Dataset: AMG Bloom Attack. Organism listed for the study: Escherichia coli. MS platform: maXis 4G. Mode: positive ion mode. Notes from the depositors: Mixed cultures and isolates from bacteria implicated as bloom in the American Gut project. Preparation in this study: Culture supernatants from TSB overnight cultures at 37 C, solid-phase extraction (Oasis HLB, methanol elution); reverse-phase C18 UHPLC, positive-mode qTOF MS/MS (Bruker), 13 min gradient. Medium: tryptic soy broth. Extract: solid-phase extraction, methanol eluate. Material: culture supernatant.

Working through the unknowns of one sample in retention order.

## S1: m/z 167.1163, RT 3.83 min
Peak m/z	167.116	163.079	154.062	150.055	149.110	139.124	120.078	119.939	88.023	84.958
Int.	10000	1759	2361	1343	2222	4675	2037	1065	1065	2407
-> Ion formula probably C9H15N2O+. A better scan would help confirm this.

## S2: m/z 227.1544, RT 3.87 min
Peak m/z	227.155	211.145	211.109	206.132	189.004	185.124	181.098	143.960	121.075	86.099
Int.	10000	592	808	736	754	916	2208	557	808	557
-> Ion formula probably C15H19N2+.

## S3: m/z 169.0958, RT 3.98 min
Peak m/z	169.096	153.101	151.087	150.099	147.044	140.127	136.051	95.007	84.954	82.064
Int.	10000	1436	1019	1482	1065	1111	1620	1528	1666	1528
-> Ion formula probably C8H13N2O2+. A better scan would help confirm this.

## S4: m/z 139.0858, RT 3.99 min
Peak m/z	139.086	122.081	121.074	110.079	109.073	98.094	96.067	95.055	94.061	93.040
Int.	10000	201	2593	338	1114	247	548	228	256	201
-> Ion formula C7H11N2O+; adduct and structure open. A better scan would help confirm this. Confidence 0.95.
Assigned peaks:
- 121.074: C7H9N2+ (H2O lost)
- 139.086: precursor

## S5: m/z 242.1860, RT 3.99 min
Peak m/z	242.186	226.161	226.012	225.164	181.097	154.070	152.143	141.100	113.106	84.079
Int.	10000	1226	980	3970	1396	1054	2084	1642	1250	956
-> Ion formula probably C12H24N3O2+. A better scan would help confirm this.

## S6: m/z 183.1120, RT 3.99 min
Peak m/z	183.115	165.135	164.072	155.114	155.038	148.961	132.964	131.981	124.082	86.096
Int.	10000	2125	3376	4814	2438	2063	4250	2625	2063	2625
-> Ion formula probably C9H15N2O2+. A better scan would help confirm this.

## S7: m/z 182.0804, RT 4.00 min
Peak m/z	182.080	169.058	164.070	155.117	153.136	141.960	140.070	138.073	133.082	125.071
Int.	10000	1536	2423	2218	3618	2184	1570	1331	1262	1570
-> Ion formula probably C9H12NO3+. A better scan would help confirm this.

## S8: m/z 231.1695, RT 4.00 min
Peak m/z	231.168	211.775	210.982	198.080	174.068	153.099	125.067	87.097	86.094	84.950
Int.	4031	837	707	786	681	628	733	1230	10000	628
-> Ion C11H23N2O3+, likely [M+H]+ of C11H22N2O3; structure open. Class: Carboxylic acids and derivatives. Confidence 0.79.
Assigned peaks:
- 86.094: C5H12N+ (C6H11NO3 lost)
- 231.168: precursor

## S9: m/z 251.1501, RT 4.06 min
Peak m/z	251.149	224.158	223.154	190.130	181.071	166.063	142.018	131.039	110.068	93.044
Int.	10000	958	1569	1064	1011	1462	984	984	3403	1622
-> Ion formula probably C12H19N4O2+. A better scan would help confirm this.

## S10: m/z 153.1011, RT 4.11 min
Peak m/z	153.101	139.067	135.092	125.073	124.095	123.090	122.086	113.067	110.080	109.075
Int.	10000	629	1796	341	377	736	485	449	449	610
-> Ion formula C8H13N2O+; adduct and structure open. A better scan would help confirm this. Confidence 0.94.
Assigned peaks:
- 109.075: C6H9N2+ (C2H4O lost)
- 123.090: C7H11N2+ (CH2O lost)
- 135.092: C8H11N2+ (H2O lost)
- 153.101: precursor
Possible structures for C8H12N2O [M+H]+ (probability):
- 10% 2-(3,6-dimethylpyrazin-2-yl)ethanol, Cc1cnc(C)c(CCO)n1
- 3% Cc1cnc(CCO)c(C)n1 (in silico)
- 87% something else

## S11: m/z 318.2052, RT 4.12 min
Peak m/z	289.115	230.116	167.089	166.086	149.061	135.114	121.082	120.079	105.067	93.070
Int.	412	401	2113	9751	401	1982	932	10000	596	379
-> Ion formula C19H28NO3+; adduct and structure open. Class: Carboxylic acids and derivatives. A better scan would help confirm this. Confidence 0.98.
Assigned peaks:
- 120.079: C8H10N+ (C11H18O3 lost)
- 166.086: C9H12NO2+ (C10H16O lost)
- 230.116: C14H16NO2+ (C5H12O lost)

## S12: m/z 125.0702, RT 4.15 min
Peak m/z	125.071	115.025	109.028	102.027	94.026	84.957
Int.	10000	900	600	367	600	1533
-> Ion formula probably C6H9N2O+.

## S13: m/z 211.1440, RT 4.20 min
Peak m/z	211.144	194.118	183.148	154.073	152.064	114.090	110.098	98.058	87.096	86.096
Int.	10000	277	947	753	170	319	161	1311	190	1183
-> Tentatively Cyclo(proline-leucine), CC(C)CC1NC(=O)C2CCCN2C1=O or a related isomer (C11H18N2O2, [M+H]+). Class: Carboxylic acids and derivatives. Confidence 0.58.
Assigned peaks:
- 86.096: C5H12N+ (C6H7NO2 lost)
- 98.058: C5H8NO+ (C6H11NO lost)
- 114.090: C6H12NO+ (C5H7NO lost)
- 183.148: C10H19N2O+ (CO lost)
- 194.118: C11H16NO2+ (NH3 lost)
- 211.144: precursor
Possible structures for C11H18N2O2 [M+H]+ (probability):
- 58% Cyclo(proline-leucine), CC(C)CC1NC(=O)C2CCCN2C1=O
- 3% CCCCC1NC(=O)C2CCCN2C1=O
- 39% something else

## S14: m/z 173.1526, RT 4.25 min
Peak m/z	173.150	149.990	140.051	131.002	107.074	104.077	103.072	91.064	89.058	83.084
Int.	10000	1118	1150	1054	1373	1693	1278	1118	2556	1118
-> Low-mass fragments fit 89.058 C4H9O2+, 83.084 C6H11+.

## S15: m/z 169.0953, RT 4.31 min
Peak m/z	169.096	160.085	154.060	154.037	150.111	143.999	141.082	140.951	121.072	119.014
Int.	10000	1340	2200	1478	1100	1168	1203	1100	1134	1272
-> Ion formula probably C8H13N2O2+. A better scan would help confirm this. Some main peaks are unassigned, so the spectrum may be mixed.

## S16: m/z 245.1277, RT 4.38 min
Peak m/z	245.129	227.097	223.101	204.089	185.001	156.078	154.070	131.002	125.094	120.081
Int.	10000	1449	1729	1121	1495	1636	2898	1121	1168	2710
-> Ion formula probably C14H17N2O2+. A better scan would help confirm this.

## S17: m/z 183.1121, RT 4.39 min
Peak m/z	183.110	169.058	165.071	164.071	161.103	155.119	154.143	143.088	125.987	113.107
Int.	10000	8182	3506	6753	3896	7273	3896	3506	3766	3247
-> Ion formula probably C9H15N2O2+. A better scan would help confirm this.

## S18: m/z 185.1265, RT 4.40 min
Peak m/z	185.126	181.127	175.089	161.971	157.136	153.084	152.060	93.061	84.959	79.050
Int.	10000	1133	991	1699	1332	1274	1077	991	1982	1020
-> Ion formula probably C9H17N2O2+. A better scan would help confirm this.

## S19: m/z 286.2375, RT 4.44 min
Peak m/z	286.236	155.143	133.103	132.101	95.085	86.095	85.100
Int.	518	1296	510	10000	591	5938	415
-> Tentatively 2-(decanoylamino)hexanoic acid, CCCCCCCCCC(=O)NC(CCCC)C(=O)O or a related isomer (C16H31NO3, [M+H]+). Class: Carboxylic acids and derivatives. Confidence 0.51.
Assigned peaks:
- 85.100: C6H13+
- 86.095: C5H12N+
- 95.085: C7H11+ (C9H21NO3 lost)
- 132.101: C6H14NO2+ (C10H18O lost)
- 155.143: C10H19O+ (C6H13NO2 lost)
- 286.236: precursor
Possible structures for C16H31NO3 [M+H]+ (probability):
- 30% Leu-C10:0, CCCCCCCCCC(=O)NC(CC(C)C)C(=O)O
- 4% 2-(decanoylamino)hexanoic acid, CCCCCCCCCC(=O)NC(CCCC)C(=O)O
- 3% 2-(decanoylamino)-3-methylpentanoic acid, CCCCCCCCCC(=O)NC(C(=O)O)C(C)CC (in silico)
- 63% something else

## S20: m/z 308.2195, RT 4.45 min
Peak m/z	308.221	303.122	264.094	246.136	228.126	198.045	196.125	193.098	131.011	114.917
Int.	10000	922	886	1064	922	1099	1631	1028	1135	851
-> Ion formula C16H31NNaO3+; adduct and structure open. This ion alone may not settle the call.

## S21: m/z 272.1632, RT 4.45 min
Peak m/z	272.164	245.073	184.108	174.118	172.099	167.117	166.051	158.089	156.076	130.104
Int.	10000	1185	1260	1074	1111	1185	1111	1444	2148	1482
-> Ion formula C17H22NO2+; adduct and structure open. A better scan would help confirm this. Some main peaks are unassigned, so the spectrum may be mixed.

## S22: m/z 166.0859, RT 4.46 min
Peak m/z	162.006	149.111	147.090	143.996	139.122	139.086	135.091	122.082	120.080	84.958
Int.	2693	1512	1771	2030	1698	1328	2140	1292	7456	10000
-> Ion C9H12NO2+, likely [M+H]+ of C9H11NO2; structure open. Some main peaks are unassigned, so the spectrum may be mixed.

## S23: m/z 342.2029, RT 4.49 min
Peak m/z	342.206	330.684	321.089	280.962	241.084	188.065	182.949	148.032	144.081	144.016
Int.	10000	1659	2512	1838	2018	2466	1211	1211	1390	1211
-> Ion formula C19H29NNaO3+; adduct and structure open. This ion alone may not settle the call.

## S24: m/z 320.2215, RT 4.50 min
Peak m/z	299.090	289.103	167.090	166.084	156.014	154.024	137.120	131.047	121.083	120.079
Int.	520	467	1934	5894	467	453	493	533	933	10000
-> Likely Phe-C10:0, CCCCCCCCCC(=O)NC(Cc1ccccc1)C(=O)O or a close isomer (C19H29NO3, [M+H]+). Class: Carboxylic acids and derivatives. A better scan would help confirm this. Confidence 0.70.
Assigned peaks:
- 120.079: C8H10N+
- 131.047: C9H7O+ (C10H23NO2 lost)
- 166.084: C9H12NO2+ (C10H18O lost)
Possible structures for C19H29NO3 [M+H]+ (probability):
- 38% Phe-C10:0, CCCCCCCCCC(=O)NC(Cc1ccccc1)C(=O)O
- 5% 2-(3,7-dimethyloctanoylamino)-3-phenylpropanoic acid, CC(C)CCCC(C)CC(=O)NC(Cc1ccccc1)C(=O)O
- 57% something else

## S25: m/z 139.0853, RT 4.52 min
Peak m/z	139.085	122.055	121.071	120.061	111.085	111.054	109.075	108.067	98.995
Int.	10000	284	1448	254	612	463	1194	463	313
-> Ion formula probably C7H11N2O+. A better scan would help confirm this.

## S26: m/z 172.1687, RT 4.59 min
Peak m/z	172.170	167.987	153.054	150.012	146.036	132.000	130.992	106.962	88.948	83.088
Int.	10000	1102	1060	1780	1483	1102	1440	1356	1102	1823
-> Ion formula probably C10H22NO+. A better scan would help confirm this.

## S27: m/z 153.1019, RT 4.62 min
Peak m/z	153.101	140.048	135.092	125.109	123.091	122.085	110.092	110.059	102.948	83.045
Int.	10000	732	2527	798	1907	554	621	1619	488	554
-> Ion C8H13N2O+, likely [M+H]+ of C8H12N2O; structure open. A better scan would help confirm this. Confidence 0.84.
Assigned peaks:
- 110.059: C6H8NO+ (C2H5N lost)
- 123.091: C7H11N2+ (CH2O lost)
- 135.092: C8H11N2+ (H2O lost)
- 153.101: precursor
Possible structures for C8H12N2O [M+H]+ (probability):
- 4% CCc1cnc(CCO)cn1 (in silico)
- 3% CCc1cncc(CCO)n1 (in silico)
- 3% Cc1cnc(CCO)c(C)n1 (in silico)
- 90% something else

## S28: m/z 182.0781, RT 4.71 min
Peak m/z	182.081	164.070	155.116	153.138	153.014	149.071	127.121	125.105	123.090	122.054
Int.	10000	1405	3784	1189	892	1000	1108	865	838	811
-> Not annotated.

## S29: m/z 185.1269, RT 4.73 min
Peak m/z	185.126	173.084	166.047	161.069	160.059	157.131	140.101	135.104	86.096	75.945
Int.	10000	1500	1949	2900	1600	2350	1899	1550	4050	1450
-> Ion formula probably C9H17N2O2+. A better scan would help confirm this. Some main peaks are unassigned, so the spectrum may be mixed.

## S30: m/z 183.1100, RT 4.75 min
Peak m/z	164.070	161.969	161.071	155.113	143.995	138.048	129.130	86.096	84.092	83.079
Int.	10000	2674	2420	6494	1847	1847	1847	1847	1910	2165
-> Neutral losses: CO to 155.113. Low-mass fragments fit 86.096 C5H12N+.

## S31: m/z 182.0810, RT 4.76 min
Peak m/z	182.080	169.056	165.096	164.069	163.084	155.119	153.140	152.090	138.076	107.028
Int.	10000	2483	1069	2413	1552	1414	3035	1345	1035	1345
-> Ion formula probably C9H12NO3+. A better scan would help confirm this.

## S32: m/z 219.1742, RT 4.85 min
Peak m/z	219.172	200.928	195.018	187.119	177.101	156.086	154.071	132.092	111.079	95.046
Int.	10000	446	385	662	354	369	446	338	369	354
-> Ion formula C15H23O+; adduct and structure open. A better scan would help confirm this.

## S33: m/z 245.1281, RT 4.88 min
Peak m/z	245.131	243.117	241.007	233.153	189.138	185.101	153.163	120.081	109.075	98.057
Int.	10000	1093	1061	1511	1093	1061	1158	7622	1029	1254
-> Low-mass fragments fit 153.163 C11H21+. Formula candidates: C14H17N2O2+ 0.34.

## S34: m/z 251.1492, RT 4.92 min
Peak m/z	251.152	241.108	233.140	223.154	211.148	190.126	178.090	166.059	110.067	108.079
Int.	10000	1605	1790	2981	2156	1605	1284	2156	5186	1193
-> Neutral losses: CO to 223.154.
